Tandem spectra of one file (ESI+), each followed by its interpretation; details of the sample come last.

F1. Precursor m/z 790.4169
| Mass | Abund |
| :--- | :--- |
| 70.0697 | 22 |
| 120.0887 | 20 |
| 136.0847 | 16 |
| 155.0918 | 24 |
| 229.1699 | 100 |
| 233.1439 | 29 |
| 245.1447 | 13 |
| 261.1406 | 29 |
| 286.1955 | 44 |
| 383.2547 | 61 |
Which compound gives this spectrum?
[M+H]+ of C41H55N7O9; a weak lead is CCC(C)C(NC(=O)C1CCCN1C(=O)CNC(=O)C1CCCN1C(=O)C(Cc1ccccc1)NC(=O)C1CCCN1C(=O)C(N)Cc1ccc(O)cc1)C(=O)O or something close to it. A better scan would help confirm this. Retention 5.7 min.
Candidates for C41H55N7O9 [M+H]+, with the chance of each: 0.53 CCC(C)C(NC(=O)C1CCCN1C(=O)CNC(=O)C1CCCN1C(=O)C(Cc1ccccc1)NC(=O)C1CCCN1C(=O)C(N)Cc1ccc(O)cc1)C(=O)O; 0.47 none of these
Peak formulas, by exact mass: 229.1699 C15H21N2+; 383.2547 C20H35N2O5+

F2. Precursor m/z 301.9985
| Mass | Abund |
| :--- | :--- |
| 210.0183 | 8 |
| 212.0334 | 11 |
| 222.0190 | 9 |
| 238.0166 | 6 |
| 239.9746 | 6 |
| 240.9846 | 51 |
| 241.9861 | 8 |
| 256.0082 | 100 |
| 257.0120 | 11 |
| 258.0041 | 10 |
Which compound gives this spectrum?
Ion formula C11H12NO3S3+; adduct and structure open. A better scan would help confirm this. Retention 6.4 min.

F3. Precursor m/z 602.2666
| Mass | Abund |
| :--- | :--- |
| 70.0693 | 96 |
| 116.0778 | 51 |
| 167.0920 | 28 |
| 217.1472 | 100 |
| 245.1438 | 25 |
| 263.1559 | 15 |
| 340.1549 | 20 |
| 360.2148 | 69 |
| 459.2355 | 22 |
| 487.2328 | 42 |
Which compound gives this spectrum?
Likely formula C29H39N5O7S ([M+H]+, ion C29H40N5O7S+). Class: Polypeptides. A better scan would help confirm this. Retention 6.2 min.
Candidates for C29H39N5O7S [M+H]+, with the chance of each: 0.16 CSCCC(NC(=O)C1CCC(=O)N1)C(=O)N1CCCC1C(=O)NC(Cc1ccccc1)C(=O)N1CCCC1C(=O)O (in silico); 0.84 none of these
Peak formulas, by exact mass: 167.0920 C6H15O5+; 217.1472 C14H19NO+•; 245.1438 C10H21N4OS+; 360.2148 C16H30N3O6+; 459.2355 C28H33N3OS+•; 487.2328 C25H33N3O7+•

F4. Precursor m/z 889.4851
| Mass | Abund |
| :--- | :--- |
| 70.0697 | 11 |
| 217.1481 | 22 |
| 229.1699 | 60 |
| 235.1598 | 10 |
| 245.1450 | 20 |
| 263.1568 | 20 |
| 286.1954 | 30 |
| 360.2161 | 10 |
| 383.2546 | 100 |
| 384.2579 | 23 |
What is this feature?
[M+H]+ of C46H64N8O10; a weak lead is CCC(C)C(NC(=O)C1CCCN1C(=O)CNC(=O)C1CCCN1C(=O)C(Cc1ccccc1)NC(=O)C1CCCN1C(=O)C(Cc1ccc(O)cc1)NC(=O)C(N)C(C)C)C(=O)O or something close to it. Class: Carboxylic acids and derivatives. A better scan would help confirm this. Retention 6.0 min.
Candidates for C46H64N8O10 [M+H]+, with the chance of each: 0.34 CCC(C)C(NC(=O)C1CCCN1C(=O)CNC(=O)C1CCCN1C(=O)C(Cc1ccccc1)NC(=O)C1CCCN1C(=O)C(Cc1ccc(O)cc1)NC(=O)C(N)C(C)C)C(=O)O; 0.66 none of these
Peak formulas, by exact mass: 229.1699 C15H21N2+; 360.2161 C17H26N7O2+; 383.2546 C20H35N2O5+

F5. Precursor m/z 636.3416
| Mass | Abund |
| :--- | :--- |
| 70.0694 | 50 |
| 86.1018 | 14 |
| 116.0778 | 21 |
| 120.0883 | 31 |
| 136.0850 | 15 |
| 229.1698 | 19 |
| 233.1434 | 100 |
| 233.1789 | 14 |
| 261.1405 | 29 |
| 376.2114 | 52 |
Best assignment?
Ion formula C34H46N5O7+; adduct and structure open. A better scan would help confirm this. Retention 6.1 min.

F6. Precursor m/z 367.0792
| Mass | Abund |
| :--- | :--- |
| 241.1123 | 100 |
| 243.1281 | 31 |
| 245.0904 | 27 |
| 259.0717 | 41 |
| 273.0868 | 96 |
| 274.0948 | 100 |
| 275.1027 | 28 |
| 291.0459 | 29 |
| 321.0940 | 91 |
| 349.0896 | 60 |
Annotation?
Ion formula C16H19N2O4S2+; adduct and structure open. A better scan would help confirm this. Retention 6.2 min.

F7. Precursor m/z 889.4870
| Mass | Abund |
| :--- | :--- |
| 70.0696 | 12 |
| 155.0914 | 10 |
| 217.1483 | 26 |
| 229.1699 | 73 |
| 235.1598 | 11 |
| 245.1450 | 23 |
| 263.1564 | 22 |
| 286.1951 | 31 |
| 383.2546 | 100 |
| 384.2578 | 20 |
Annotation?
Likely formula C46H64N8O10 ([M+H]+, ion C46H65N8O10+). A better scan would help confirm this. Retention 5.8 min.
Candidates for C46H64N8O10 [M+H]+, with the chance of each: 0.24 CCC(C)C(NC(=O)C1CCCN1C(=O)CNC(=O)C1CCCN1C(=O)C(Cc1ccccc1)NC(=O)C1CCCN1C(=O)C(Cc1ccc(O)cc1)NC(=O)C(N)C(C)C)C(=O)O; 0.76 none of these
Peak formulas, by exact mass: 229.1699 C15H21N2+; 383.2546 C20H35N2O5+

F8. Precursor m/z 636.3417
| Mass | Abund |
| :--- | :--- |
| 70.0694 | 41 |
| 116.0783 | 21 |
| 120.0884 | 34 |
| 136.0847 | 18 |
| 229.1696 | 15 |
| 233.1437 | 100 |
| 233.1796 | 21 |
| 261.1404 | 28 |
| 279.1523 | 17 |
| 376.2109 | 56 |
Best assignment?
Ion formula C34H46N5O7+; adduct and structure open. A better scan would help confirm this. Retention 6.1 min.

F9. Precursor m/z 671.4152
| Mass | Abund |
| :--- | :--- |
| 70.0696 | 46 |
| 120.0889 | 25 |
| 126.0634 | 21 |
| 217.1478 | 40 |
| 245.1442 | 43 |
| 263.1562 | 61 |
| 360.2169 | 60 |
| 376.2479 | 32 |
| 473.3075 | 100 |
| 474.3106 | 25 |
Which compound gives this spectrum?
Ion formula C35H55N6O7+; adduct and structure open. A better scan would help confirm this. Retention 5.7 min.

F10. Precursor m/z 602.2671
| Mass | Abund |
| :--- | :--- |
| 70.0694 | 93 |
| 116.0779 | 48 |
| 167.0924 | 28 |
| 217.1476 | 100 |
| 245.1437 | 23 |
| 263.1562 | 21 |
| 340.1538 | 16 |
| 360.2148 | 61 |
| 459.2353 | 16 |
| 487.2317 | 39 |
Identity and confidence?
Likely formula C29H39N5O7S ([M+H]+, ion C29H40N5O7S+). Class: Polypeptides. A better scan would help confirm this. Retention 6.3 min.
Candidates for C29H39N5O7S [M+H]+, with the chance of each: 0.14 CSCCC(NC(=O)C1CCC(=O)N1)C(=O)N1CCCC1C(=O)NC(Cc1ccccc1)C(=O)N1CCCC1C(=O)O (in silico); 0.86 none of these
Peak formulas, by exact mass: 217.1476 C14H19NO+•; 245.1437 C10H21N4OS+; 360.2148 C16H30N3O6+; 459.2353 C28H33N3OS+•; 487.2317 C25H33N3O7+•

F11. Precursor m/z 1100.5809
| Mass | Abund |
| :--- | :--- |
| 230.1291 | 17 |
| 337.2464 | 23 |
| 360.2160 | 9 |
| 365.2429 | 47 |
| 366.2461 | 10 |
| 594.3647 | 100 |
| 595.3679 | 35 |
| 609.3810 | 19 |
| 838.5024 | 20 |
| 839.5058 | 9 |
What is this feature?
Ion formula C55H78N11O13+; adduct and structure open. A better scan would help confirm this. Retention 5.8 min.

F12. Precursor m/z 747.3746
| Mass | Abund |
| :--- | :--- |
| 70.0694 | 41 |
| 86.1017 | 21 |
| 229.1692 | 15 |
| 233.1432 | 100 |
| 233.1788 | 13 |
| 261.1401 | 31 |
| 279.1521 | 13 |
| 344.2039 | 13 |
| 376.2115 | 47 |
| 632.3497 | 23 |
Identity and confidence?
Ion formula C39H51N6O9+; adduct and structure open. A better scan would help confirm this. Retention 6.3 min.

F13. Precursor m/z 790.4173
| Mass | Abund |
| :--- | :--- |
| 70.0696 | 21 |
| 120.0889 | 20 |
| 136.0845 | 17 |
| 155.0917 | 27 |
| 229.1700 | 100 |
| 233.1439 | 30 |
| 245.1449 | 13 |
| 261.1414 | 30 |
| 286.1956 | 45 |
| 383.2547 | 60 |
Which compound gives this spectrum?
[M+H]+ of C41H55N7O9; a weak lead is CCC(C)C(NC(=O)C1CCCN1C(=O)CNC(=O)C1CCCN1C(=O)C(Cc1ccccc1)NC(=O)C1CCCN1C(=O)C(N)Cc1ccc(O)cc1)C(=O)O or something close to it. A better scan would help confirm this. Retention 5.8 min.
Candidates for C41H55N7O9 [M+H]+, with the chance of each: 0.66 CCC(C)C(NC(=O)C1CCCN1C(=O)CNC(=O)C1CCCN1C(=O)C(Cc1ccccc1)NC(=O)C1CCCN1C(=O)C(N)Cc1ccc(O)cc1)C(=O)O; 0.34 none of these
Peak formulas, by exact mass: 229.1700 C15H21N2+; 383.2547 C20H35N2O5+

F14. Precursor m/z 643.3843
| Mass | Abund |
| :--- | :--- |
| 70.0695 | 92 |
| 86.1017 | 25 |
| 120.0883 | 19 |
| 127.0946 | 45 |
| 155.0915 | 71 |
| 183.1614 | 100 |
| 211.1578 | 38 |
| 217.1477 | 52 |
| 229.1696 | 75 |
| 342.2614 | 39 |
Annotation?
Likely formula C33H50N6O7 ([M+H]+, ion C33H51N6O7+). Class: Polypeptides. A better scan would help confirm this. Retention 6.1 min.
Peak formulas, by exact mass: 183.1614 C9H19N4+; 217.1477 C14H19NO+•; 229.1696 C15H21N2+

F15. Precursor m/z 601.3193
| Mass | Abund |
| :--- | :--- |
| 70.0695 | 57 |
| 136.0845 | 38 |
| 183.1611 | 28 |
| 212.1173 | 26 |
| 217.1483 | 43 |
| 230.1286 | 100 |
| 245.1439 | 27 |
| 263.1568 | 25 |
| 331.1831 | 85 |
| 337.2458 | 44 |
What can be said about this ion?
No confident match or formula. Retention 5.8 min.

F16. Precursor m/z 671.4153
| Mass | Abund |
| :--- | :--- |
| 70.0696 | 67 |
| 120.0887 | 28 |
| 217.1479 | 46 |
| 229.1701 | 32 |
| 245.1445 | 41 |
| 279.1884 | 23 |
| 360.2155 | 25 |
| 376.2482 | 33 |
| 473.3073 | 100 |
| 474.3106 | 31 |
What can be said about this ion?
Best ion formula, uncertain: C35H55N6O7+. A better scan would help confirm this. Retention 6.0 min.

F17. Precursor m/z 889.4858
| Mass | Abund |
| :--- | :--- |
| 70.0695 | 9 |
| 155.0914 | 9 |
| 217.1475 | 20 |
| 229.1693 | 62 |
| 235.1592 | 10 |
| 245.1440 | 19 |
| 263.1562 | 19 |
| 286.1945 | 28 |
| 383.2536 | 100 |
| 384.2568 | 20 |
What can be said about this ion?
Likely formula C46H64N8O10 ([M+H]+, ion C46H65N8O10+). A better scan would help confirm this. Retention 6.3 min.
Candidates for C46H64N8O10 [M+H]+, with the chance of each: 0.28 CCC(C)C(NC(=O)C1CCCN1C(=O)CNC(=O)C1CCCN1C(=O)C(Cc1ccccc1)NC(=O)C1CCCN1C(=O)C(Cc1ccc(O)cc1)NC(=O)C(N)C(C)C)C(=O)O; 0.72 none of these
Peak formulas, by exact mass: 217.1475 C14H19NO+•; 286.1945 C19H26O2+•

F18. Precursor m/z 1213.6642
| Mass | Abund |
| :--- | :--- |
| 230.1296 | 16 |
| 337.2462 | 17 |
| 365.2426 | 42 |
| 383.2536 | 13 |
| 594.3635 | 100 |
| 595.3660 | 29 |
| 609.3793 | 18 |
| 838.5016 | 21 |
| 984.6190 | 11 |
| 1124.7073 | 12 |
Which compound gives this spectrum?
Best ion formula, uncertain: C61H89N12O14+. A better scan would help confirm this. Retention 6.2 min.

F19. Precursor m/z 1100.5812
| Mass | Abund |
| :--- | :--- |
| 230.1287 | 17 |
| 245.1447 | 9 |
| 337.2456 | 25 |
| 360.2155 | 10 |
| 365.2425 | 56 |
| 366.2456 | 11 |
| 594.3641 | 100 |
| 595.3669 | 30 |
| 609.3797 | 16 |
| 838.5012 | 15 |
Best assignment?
Ion formula C55H78N11O13+; adduct and structure open. A better scan would help confirm this. Retention 5.9 min.

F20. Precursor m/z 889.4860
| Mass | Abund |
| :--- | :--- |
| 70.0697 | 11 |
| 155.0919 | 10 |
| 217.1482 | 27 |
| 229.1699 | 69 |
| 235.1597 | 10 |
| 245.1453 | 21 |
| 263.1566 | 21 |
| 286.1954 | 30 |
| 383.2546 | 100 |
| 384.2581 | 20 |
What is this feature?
[M+H]+ of C46H64N8O10; a weak lead is CCC(C)C(NC(=O)C1CCCN1C(=O)CNC(=O)C1CCCN1C(=O)C(Cc1ccccc1)NC(=O)C1CCCN1C(=O)C(Cc1ccc(O)cc1)NC(=O)C(N)C(C)C)C(=O)O or something close to it. Class: Carboxylic acids and derivatives. A better scan would help confirm this. Retention 5.8 min.
Candidates for C46H64N8O10 [M+H]+, with the chance of each: 0.34 CCC(C)C(NC(=O)C1CCCN1C(=O)CNC(=O)C1CCCN1C(=O)C(Cc1ccccc1)NC(=O)C1CCCN1C(=O)C(Cc1ccc(O)cc1)NC(=O)C(N)C(C)C)C(=O)O; 0.66 none of these
Peak formulas, by exact mass: 229.1699 C15H21N2+; 383.2546 C20H35N2O5+

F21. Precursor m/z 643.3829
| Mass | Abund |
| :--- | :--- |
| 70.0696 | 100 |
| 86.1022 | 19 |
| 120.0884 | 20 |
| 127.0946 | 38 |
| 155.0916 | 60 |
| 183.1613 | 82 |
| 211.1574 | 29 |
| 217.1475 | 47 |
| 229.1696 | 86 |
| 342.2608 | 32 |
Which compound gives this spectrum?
Likely formula C33H50N6O7 ([M+H]+, ion C33H51N6O7+). Class: Polypeptides. A better scan would help confirm this. Retention 6.0 min.
Peak formulas, by exact mass: 183.1613 C9H19N4+; 217.1475 C14H19NO+•; 229.1696 C15H21N2+

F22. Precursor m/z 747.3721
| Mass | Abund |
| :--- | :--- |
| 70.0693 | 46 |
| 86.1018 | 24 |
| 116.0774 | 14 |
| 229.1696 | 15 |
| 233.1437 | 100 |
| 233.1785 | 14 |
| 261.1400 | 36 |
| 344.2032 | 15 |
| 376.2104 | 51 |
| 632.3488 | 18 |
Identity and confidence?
Ion formula C39H51N6O9+; adduct and structure open. A better scan would help confirm this. Retention 6.3 min.

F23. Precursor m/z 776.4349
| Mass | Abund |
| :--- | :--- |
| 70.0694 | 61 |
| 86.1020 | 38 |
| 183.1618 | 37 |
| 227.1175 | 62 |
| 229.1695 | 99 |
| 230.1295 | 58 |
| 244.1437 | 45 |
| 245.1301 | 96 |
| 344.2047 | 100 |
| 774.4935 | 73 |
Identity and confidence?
Likely formula C39H59N7O8 ([M+Na]+, ion C39H59N7NaO8+). Another ion of the same compound would help confirm this. Retention 6.0 min.
Peak formulas, by exact mass: 183.1618 C9H19N4+; 227.1175 C12H13N5+•; 230.1295 C13H16N3O+

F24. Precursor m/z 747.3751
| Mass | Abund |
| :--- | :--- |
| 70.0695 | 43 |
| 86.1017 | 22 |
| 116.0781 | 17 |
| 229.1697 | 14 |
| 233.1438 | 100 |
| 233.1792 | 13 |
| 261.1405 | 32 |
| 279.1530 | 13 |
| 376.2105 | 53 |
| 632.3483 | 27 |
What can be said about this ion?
Ion formula C39H51N6O9+; adduct and structure open. A better scan would help confirm this. Retention 6.3 min.

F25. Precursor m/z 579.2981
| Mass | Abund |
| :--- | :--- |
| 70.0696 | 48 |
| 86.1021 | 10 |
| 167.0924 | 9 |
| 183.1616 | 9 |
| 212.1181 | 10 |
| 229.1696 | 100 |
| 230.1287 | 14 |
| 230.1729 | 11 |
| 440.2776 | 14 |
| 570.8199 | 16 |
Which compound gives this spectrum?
By mass alone: 167.0924 C6H15O5+. Retention 5.9 min.

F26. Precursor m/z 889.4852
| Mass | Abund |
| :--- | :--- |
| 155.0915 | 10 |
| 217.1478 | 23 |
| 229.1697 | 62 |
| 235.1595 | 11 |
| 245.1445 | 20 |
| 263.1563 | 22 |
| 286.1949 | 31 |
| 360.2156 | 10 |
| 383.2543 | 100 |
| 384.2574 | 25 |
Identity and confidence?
[M+H]+ of C46H64N8O10; a weak lead is CCC(C)C(NC(=O)C1CCCN1C(=O)CNC(=O)C1CCCN1C(=O)C(Cc1ccccc1)NC(=O)C1CCCN1C(=O)C(Cc1ccc(O)cc1)NC(=O)C(N)C(C)C)C(=O)O or something close to it. Class: Carboxylic acids and derivatives. A better scan would help confirm this. Retention 6.0 min.
Candidates for C46H64N8O10 [M+H]+, with the chance of each: 0.34 CCC(C)C(NC(=O)C1CCCN1C(=O)CNC(=O)C1CCCN1C(=O)C(Cc1ccccc1)NC(=O)C1CCCN1C(=O)C(Cc1ccc(O)cc1)NC(=O)C(N)C(C)C)C(=O)O; 0.66 none of these
Peak formulas, by exact mass: 229.1697 C15H21N2+; 360.2156 C17H26N7O2+; 383.2543 C20H35N2O5+

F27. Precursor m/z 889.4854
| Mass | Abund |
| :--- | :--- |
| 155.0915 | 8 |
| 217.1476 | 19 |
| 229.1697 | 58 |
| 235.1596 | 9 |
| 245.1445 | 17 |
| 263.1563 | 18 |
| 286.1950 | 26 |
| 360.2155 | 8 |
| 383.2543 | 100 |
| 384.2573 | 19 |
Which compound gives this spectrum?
[M+H]+ of C46H64N8O10; a weak lead is CCC(C)C(NC(=O)C1CCCN1C(=O)CNC(=O)C1CCCN1C(=O)C(Cc1ccccc1)NC(=O)C1CCCN1C(=O)C(Cc1ccc(O)cc1)NC(=O)C(N)C(C)C)C(=O)O or something close to it. Class: Carboxylic acids and derivatives. A better scan would help confirm this. Retention 6.0 min.
Candidates for C46H64N8O10 [M+H]+, with the chance of each: 0.34 CCC(C)C(NC(=O)C1CCCN1C(=O)CNC(=O)C1CCCN1C(=O)C(Cc1ccccc1)NC(=O)C1CCCN1C(=O)C(Cc1ccc(O)cc1)NC(=O)C(N)C(C)C)C(=O)O; 0.66 none of these
Peak formulas, by exact mass: 217.1476 C14H19NO+•; 229.1697 C15H21N2+; 360.2155 C17H26N7O2+; 383.2543 C20H35N2O5+

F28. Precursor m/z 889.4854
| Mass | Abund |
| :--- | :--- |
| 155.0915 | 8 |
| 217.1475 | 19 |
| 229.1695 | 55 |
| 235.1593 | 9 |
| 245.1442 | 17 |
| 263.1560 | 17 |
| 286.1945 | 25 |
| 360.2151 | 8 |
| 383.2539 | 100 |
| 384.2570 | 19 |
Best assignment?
Likely formula C46H64N8O10 ([M+H]+, ion C46H65N8O10+). Class: Carboxylic acids and derivatives. A better scan would help confirm this. Retention 6.3 min.
Candidates for C46H64N8O10 [M+H]+, with the chance of each: 0.31 CCC(C)C(NC(=O)C1CCCN1C(=O)CNC(=O)C1CCCN1C(=O)C(Cc1ccccc1)NC(=O)C1CCCN1C(=O)C(Cc1ccc(O)cc1)NC(=O)C(N)C(C)C)C(=O)O; 0.69 none of these
Peak formulas, by exact mass: 217.1475 C14H19NO+•; 263.1560 C18H19N2+; 286.1945 C19H26O2+•; 383.2539 C18H33N5O4+•

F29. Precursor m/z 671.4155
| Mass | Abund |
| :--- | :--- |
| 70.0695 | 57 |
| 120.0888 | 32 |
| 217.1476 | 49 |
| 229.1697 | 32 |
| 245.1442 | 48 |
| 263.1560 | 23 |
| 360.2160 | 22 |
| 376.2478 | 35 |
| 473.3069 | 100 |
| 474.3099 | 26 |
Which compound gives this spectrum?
Likely formula C35H54N6O7 ([M+H]+, ion C35H55N6O7+). A better scan would help confirm this. Retention 6.0 min.
Candidates for C35H54N6O7 [M+H]+, with the chance of each: 0.41 CC(C)CC(NC(=O)C(Cc1ccccc1)NC(=O)C1CCCN1C(=O)C1CCCN1C(=O)C(NC(=O)C(N)C(C)C)C(C)C)C(=O)O; 0.04 CCC(C)C(NC(=O)C(Cc1ccccc1)NC(=O)C1CCCN1C(=O)C1CCCN1C(=O)C(NC(=O)C(N)C(C)C)C(C)C)C(=O)O (in silico); 0.55 none of these
Peak formulas, by exact mass: 217.1476 C14H19NO+•; 229.1697 C15H21N2+; 263.1560 C18H19N2+

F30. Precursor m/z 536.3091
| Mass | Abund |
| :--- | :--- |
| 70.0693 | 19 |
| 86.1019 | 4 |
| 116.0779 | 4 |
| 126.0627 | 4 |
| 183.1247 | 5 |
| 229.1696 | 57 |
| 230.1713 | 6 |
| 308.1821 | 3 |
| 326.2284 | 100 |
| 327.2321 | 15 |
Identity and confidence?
Ion formula C26H42N5O7+; adduct and structure open. A better scan would help confirm this. Retention 6.3 min.

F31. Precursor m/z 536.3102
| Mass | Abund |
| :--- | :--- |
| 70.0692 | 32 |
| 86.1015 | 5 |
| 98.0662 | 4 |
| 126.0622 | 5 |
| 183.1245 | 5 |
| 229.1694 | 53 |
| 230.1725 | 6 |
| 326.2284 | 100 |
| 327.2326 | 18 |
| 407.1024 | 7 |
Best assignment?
Ion formula C26H42N5O7+; adduct and structure open. A better scan would help confirm this. Retention 6.3 min.

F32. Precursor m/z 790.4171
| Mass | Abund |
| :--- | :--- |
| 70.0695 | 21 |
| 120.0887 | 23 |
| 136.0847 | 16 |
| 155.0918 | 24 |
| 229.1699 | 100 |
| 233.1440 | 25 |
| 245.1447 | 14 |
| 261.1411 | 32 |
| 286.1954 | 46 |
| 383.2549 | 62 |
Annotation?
[M+H]+ of C41H55N7O9; a weak lead is CCC(C)C(NC(=O)C1CCCN1C(=O)CNC(=O)C1CCCN1C(=O)C(Cc1ccccc1)NC(=O)C1CCCN1C(=O)C(N)Cc1ccc(O)cc1)C(=O)O or something close to it. A better scan would help confirm this. Retention 5.8 min.
Candidates for C41H55N7O9 [M+H]+, with the chance of each: 0.64 CCC(C)C(NC(=O)C1CCCN1C(=O)CNC(=O)C1CCCN1C(=O)C(Cc1ccccc1)NC(=O)C1CCCN1C(=O)C(N)Cc1ccc(O)cc1)C(=O)O; 0.36 none of these
Peak formulas, by exact mass: 229.1699 C15H21N2+; 383.2549 C20H35N2O5+

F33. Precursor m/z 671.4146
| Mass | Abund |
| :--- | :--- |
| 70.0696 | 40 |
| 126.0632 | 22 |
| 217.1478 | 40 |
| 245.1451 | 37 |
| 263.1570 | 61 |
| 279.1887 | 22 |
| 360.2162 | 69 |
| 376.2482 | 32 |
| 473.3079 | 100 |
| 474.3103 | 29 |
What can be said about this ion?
[M+H]+ of C35H54N6O7; a weak lead is CC(C)CC(NC(=O)C(Cc1ccccc1)NC(=O)C1CCCN1C(=O)C1CCCN1C(=O)C(NC(=O)C(N)C(C)C)C(C)C)C(=O)O or something close to it. Class: Polypeptides. A better scan would help confirm this. Retention 5.8 min.
Candidates for C35H54N6O7 [M+H]+, with the chance of each: 0.38 CC(C)CC(NC(=O)C(Cc1ccccc1)NC(=O)C1CCCN1C(=O)C1CCCN1C(=O)C(NC(=O)C(N)C(C)C)C(C)C)C(=O)O; 0.03 CCC(C)C(NC(=O)C(Cc1ccccc1)NC(=O)C1CCCN1C(=O)C1CCCN1C(=O)C(NC(=O)C(N)C(C)C)C(C)C)C(=O)O (in silico); 0.59 none of these

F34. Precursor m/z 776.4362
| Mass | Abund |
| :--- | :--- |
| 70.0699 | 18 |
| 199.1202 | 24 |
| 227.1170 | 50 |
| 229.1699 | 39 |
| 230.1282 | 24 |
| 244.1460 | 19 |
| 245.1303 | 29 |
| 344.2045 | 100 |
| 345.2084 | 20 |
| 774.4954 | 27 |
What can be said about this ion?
Best ion formula, uncertain: C39H59N7NaO8+. Another ion of the same compound would help confirm this. Retention 5.9 min.
Peak formulas, by exact mass: 229.1699 C15H21N2+; 244.1460 C14H18N3O+

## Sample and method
Organism or sample type: Burkholderia
Acquired on: impact
Preparation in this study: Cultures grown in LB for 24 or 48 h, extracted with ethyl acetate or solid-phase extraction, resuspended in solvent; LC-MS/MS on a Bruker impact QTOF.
This injection: extract: solid-phase extraction; strain: Burkholderia cenocepacia J2315; medium: LB; genotype: wild type
Project: Burkholderia trimethoprim LB
Keywords: Burkholderia, Trimethoprim
Accession: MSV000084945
